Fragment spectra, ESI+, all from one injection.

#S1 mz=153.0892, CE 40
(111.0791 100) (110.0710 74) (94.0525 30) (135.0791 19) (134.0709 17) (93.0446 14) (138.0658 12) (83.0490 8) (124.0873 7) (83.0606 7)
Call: Mass differences fit H2O to 135.0791, C2H2O to 111.0791. RT = 1027 s

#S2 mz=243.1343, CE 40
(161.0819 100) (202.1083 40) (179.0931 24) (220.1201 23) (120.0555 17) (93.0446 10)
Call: Ion formula probably C12H15N6+. This ion alone may not settle the call. RT = 1027 s.
Annotated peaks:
- 202.1083 C10H12N5+ (C2H3N lost)
- 161.0819 C8H9N4+ (C4H6N2 lost)
- 120.0555 C6H6N3+ (C6H9N3 lost)
- 93.0446 C5H5N2+ (C7H10N4 lost)

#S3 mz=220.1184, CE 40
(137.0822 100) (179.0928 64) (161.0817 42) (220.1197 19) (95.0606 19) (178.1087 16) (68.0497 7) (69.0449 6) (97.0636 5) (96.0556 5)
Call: Ion formula probably C10H14N5O+. This ion alone may not settle the call. RT = 1027 s.
Annotated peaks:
- 220.1197 C10H14N5O+ precursor
- 179.0928 C8H11N4O+ (C2H3N lost)
- 178.1087 C8H12N5+ (C2H2O lost)
- 161.0817 C8H9N4+ (C2H5NO lost)
- 137.0822 C6H9N4+ (C4H5NO lost)
- 96.0556 C4H6N3+ (C6H8N2O lost)
- 95.0606 C5H7N2+ (C5H7N3O lost)
- 69.0449 C3H5N2+ (C7H9N3O lost)
- 68.0497 C4H6N+ (C6H8N4O lost)

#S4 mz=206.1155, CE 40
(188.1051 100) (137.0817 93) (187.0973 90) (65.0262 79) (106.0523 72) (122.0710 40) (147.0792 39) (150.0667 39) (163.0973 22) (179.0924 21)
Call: Mass differences fit H2O to 188.1051. RT = 1028 s

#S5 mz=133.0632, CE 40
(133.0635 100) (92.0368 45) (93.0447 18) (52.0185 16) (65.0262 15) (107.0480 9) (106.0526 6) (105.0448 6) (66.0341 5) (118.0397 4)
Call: Mass differences fit HCN to 106.0526. RT = 1028 s

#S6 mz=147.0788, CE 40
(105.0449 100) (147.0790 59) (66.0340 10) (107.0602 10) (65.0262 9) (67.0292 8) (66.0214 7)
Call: No annotation. RT = 1029 s

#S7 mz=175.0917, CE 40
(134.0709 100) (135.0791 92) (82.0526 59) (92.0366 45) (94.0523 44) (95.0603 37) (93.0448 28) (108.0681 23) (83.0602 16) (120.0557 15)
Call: Not annotated. RT = 1029 s

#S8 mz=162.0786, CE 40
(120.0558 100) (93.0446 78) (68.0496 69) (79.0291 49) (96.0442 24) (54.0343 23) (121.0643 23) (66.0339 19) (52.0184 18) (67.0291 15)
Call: No confident match or formula. The spectrum may be mixed. RT = 1030 s

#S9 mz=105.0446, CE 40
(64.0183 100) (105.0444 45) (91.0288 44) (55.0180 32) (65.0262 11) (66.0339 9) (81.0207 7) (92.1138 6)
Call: Ion formula probably C6H5N2+. RT = 1030 s.
Annotated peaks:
- 105.0444 C6H5N2+ precursor
- 91.0288 C5H3N2+ (CH2 lost)
- 66.0339 C4H4N+ (C2HN lost)
- 65.0262 C4H3N+•
- 64.0183 C4H2N+ (C2H3N lost)

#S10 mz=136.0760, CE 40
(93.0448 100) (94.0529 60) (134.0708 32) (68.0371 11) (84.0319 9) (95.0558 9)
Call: No annotation. The spectrum may be mixed. RT = 1030 s

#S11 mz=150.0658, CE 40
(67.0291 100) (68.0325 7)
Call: Likely formula C7H7N3O ([M+H]+, ion C7H8N3O+). The spectrum may be mixed. RT = 1030 s.
Annotated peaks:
- 67.0291 C3H3N2+ (C4H5NO lost)

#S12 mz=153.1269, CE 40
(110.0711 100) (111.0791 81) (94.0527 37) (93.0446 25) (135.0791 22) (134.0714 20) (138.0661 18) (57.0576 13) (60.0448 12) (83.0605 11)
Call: The ion is C10H17O+. A better scan would help confirm this. Some main peaks are unassigned, so the spectrum may be mixed. The spectrum may be mixed. RT = 1031 s

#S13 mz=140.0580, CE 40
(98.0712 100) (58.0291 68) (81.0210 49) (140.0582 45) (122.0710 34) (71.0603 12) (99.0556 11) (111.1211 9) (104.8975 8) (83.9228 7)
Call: Not annotated. The spectrum may be mixed. RT = 1032 s

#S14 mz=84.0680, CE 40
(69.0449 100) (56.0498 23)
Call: Unassigned. The spectrum may be mixed. RT = 1032 s

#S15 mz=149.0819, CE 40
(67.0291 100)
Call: The ion is C7H9N4+. RT = 1032 s.
Annotated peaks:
- 67.0291 C3H3N2+ (C4H6N2 lost)

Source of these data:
Organism: Canis lupus familiaris
MS platform: Thermo Q Exactive Orbitrap
Run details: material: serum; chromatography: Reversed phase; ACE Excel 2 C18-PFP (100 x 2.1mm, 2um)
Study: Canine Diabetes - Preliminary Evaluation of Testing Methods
